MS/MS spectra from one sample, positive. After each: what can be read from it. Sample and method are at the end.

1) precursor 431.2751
431.2753 ... 1000 [C21H39N2O7+ (precursor)] / 113.0597 ... 914 [C6H9O2+] / 197.1649 ... 350 [C11H21N2O+] / 301.2119 ... 256 [C15H29N2O4+] / 327.2278 ... 198 [C17H31N2O4+] / 154.1591 ... 81 [C10H20N+] / 257.1860 ... 62 [C13H25N2O3+] / 247.2017 ... 57 [C12H27N2O3+] / 185.1649 ... 56 [C10H21N2O+] / 134.0812 ... 26 / 131.0705 ... 24 / 371.2542 ... 21 / 88.0394 ... 19
Assignment: Ion formula probably C21H39N2O7+. (p = 0.64). Observed at 2.9 min.

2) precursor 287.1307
123.1169 ... 1000 [C9H15+] / 269.1205 ... 935 [C14H21O3S+] / 287.1308 ... 720 [C14H23O4S+ (precursor)] / 183.0840 ... 443 [C10H15OS+] / 121.1012 ... 368 [C9H13+] / 81.0701 ... 266 [C6H9+] / 155.0890 ... 226 [C9H15S+] / 269.0768 ... 127 / 201.0946 ... 117 [C10H17O2S+] / 109.0649 ... 84 [C7H9O+] / 95.0856 ... 77 [C7H11+] / 86.0966 ... 76 / 145.0650 ... 62 [C10H9O+] / 113.0597 ... 56 [C6H9O2+] / 169.0862 ... 54 [C9H13O3+] / 203.0625 ... 47 / 155.0530 ... 46 [C8H11OS+] / 85.0285 ... 46 [C4H5O2+] / 111.0805 ... 45 [C7H11O+] / 123.0809 ... 44 [C8H11O+] / 107.0704 ... 43 [C4H11O3+] / 141.0906 ... 41 [C8H13O2+] / 151.1120 ... 41 [C10H15O+] / 87.0443 ... 41 [C4H7O2+] / 107.0856 ... 37 / 88.0392 ... 36 / 99.0263 ... 33 / 93.0700 ... 30
Assignment: Ion formula probably C14H23O4S+. (p = 0.54). Observed at 2.9 min.

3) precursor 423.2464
423.2466 ... 1000 [C20H36N2NaO6+ (precursor)] / 337.2097 ... 255 [C16H30N2NaO4+] / 113.0597 ... 159 [C6H9O2+] / 349.2099 ... 118 [C17H30N2NaO4+] / 263.1728 ... 53 [C13H24N2NaO2+] / 379.2569 ... 39 [C19H36N2NaO4+] / 251.1728 ... 30 [C12H24N2NaO2+] / 293.1832 ... 23 [C14H26N2NaO3+] / 209.0783 ... 13 [C9H14NaO4+] / 154.1589 ... 9 / 121.0760 ... 9 / 228.1959 ... 7 / 293.2190 ... 6 / 315.2271 ... 6 / 193.1672 ... 6 / 335.2298 ... 6
Assignment: Ion formula probably C20H36N2NaO6+. (p = 0.64). Observed at 3.0 min.

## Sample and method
Organism or sample type: Homo sapiens
MS platform: Q Exactive
Extract: methanol-water (1:1)
Method: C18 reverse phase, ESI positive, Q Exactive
Clinical group: no disease reported
Material: tooth powder
Data set: phase2 1000 teeth
Keywords: Teeth, Stains
